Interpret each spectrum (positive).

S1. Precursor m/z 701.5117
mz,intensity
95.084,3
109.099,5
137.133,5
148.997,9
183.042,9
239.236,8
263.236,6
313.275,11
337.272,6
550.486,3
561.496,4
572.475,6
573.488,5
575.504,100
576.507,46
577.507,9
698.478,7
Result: Fragment formulas: 575.504 C37H67O4+, 337.272 C21H37O3+, 313.275 C19H37O3+, 263.236 C18H31O+, 239.236 C16H31O+, 183.042 C5H12O5P+. Tentatively 1-palmitoyl-2-linoleoyl-glycero-3-phosphoethanol, CCCCCC=CCC=CCCCCCCCC(=O)OC(COC(=O)CCCCCCCCCCCCCCC)COP(=O)(O)OCC or a related isomer (C39H73O8P, [M+H]+). Likely class: Glycerophospholipids. Elutes at 728 s.
Chance of each structure for C39H73O8P [M+H]+: 0.55 1-palmitoyl-2-linoleoyl-glycero-3-phosphoethanol, CCCCCC=CCC=CCCCCCCCC(=O)OC(COC(=O)CCCCCCCCCCCCCCC)COP(=O)(O)OCC; 0.13 CCCCCC=CCC=CCCCCCCCC(=O)OCC(COP(=O)(O)OCC)OC(=O)CCCCCCCCCCCCCCC; 0.03 CCCCCC=CCC=CCCCCCCCC(=O)OC(COC(=O)C(C)CCCCCCCCCCCCC)COP(=O)(O)OCC; 0.29 something else

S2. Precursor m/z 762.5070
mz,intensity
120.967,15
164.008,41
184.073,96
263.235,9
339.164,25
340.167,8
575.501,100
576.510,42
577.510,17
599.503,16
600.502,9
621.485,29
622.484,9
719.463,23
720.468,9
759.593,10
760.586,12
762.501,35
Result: Tentative composition C41H74NNaO8P+. Likely class: Glycerophospholipids. Elutes at 734 s.

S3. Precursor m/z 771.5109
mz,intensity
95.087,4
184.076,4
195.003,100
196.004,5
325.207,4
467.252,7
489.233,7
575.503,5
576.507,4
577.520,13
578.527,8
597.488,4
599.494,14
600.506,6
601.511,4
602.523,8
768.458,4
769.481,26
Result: Ion C40H77NaO10P+, likely [M+Na]+ of C40H77O10P; structure open. Likely class: Glycerophospholipids. A better scan would help confirm this. Elutes at 741 s.

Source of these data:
Organism or sample type: Grifola frondosa
Instrument: maXis
Food category: food_source_fungi
Method: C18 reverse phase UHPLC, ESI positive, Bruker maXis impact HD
Setting: solid material, frozen
Material: Mushrooms_raw
Extract: ethanol-water (19:1)
Project: GFOP - Food - Beverage - Data set 1
